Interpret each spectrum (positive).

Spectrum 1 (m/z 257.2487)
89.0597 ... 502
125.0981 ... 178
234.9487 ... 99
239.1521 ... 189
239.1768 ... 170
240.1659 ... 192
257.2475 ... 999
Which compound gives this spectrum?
Ion formula probably C16H33O2+. Observed at 3.6 min.

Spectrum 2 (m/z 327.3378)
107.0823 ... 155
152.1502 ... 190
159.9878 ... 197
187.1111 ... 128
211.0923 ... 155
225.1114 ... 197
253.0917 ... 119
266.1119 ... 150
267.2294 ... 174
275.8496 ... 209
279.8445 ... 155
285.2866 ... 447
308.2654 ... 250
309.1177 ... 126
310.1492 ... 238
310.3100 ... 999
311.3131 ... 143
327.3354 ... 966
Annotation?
Ion formula probably C20H43N2O+. Observed at 5.6 min.

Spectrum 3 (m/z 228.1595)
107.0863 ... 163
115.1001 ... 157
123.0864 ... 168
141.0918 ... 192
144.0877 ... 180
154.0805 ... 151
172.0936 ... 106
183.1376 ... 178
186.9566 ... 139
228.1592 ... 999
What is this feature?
Ion formula probably C12H22NO3+. Observed at 4.1 min.

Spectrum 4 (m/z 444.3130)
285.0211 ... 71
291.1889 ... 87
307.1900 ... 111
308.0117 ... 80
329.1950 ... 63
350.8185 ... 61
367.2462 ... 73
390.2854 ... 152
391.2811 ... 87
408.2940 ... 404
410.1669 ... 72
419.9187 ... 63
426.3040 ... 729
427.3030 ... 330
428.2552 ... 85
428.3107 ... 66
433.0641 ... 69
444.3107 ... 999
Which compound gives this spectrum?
Composition C27H42NO4+; not identified further. Observed at 4.8 min.

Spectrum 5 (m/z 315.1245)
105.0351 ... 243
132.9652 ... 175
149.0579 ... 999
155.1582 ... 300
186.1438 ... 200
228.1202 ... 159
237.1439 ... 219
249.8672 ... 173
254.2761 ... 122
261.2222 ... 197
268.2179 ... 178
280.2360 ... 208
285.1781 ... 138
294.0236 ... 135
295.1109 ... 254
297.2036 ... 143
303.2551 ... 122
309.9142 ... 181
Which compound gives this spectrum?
Ion formula probably C18H19O5+. Much of the strong signal is not assigned to this ion. Observed at 5.4 min.

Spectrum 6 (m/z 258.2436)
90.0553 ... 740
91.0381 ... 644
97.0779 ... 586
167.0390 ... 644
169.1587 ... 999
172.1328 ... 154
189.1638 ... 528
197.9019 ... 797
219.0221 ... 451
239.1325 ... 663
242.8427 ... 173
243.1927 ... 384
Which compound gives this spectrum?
Low-mass fragments fit 90.0553 C3H8NO2+. Observed at 5.1 min.

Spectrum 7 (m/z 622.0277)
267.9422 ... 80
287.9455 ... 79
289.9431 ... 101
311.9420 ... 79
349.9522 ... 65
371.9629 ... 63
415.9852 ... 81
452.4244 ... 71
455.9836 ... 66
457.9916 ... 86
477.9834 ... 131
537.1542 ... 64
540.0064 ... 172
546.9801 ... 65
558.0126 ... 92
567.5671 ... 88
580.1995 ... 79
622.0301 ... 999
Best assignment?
Mass differences fit CH2O2 + H2O to 558.0126. Observed at 0.8 min.

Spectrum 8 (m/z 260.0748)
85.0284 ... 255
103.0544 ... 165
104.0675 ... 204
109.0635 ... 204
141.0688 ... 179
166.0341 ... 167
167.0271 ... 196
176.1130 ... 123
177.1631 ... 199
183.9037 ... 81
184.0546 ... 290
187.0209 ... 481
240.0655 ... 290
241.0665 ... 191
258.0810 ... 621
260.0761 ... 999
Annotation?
Low-mass fragments fit 103.0544 C8H7+, 85.0284 C4H5O2+. Observed at 3.9 min.

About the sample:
Species: Homo sapiens
Acquired on: maXis
Extract: methanol-water (4:1)
Clinical group: healthy, caries free
Dentition stage: Mixed
Material: saliva
Method: C18 reverse phase, ESI positive, maXis
Project: Children Saliva
Tags: Saliva Childhood Caries Health
